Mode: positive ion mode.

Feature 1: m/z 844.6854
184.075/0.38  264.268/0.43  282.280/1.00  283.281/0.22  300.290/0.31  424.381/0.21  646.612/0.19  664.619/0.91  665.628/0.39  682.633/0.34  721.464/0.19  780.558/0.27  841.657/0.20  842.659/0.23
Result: Precursor loses C6H10O5 to 682.633, C6H12O6 to 664.619. No formula scored well. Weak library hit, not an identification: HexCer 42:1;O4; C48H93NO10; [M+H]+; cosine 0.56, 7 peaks. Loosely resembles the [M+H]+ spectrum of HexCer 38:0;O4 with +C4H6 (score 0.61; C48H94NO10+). Retention 367 s.

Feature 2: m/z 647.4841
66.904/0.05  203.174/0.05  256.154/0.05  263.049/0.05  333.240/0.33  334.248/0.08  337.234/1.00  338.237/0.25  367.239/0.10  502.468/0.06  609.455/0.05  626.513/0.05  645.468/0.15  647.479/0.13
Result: Ranked ion formulas (unconfirmed): C34H67N2O9+ (78% of fragment height). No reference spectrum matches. Retention 372 s.

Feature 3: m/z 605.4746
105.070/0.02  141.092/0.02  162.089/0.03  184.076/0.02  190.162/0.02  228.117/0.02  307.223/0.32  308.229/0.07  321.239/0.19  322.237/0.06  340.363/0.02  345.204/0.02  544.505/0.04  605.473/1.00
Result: Fragments with one fitting formula: 141.092 C8H13O2+, 105.070 C8H9+. No formula scored well. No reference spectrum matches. Retention 406 s.

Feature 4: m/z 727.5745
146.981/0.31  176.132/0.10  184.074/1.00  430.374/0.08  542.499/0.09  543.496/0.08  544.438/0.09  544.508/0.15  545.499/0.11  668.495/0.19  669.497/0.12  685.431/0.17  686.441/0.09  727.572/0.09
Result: Likely formula C41H79N2O6P ([M+H]+, ion C41H80N2O6P+). Class: Sphingolipids. Retention 408 s.
Peak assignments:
184.074: C5H15NO4P+
544.508: C36H66NO2+ (C5H14NO4P lost)
669.497: C37H70N2O6P+ (C4H10 lost)
727.572: precursor

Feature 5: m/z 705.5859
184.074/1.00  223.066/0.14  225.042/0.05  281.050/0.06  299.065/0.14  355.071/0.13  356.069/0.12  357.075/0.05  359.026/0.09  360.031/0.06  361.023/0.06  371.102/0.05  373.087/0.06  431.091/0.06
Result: Likely the lipid SM 34:0;O2 (C39H81N2O6P, [M+H]+). Retention 422 s.
Peak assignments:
184.074: C5H15NO4P+

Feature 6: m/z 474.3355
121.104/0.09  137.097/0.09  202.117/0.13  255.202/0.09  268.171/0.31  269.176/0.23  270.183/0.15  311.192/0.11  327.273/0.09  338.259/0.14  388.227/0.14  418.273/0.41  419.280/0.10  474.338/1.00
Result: Precursor loses C4H8 to 418.273. Fragments with one fitting formula: 137.097 C9H13O+. No formula scored well. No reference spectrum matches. Retention 424 s.

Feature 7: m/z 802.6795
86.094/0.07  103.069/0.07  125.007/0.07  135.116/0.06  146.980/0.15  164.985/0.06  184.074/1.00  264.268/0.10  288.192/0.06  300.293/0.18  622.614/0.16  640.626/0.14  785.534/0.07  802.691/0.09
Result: Best ion formula, uncertain: C45H93N3O6P+. Retention 443 s.
Peak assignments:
135.116: C10H15+
264.268: C18H34N+

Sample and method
Sample origin: Mus musculus
Mass spectrometer: impact
Genotype: ApoE knockout
Material: feces
Project: ApoE-Knockout Mice Hypoxia Antibiotics
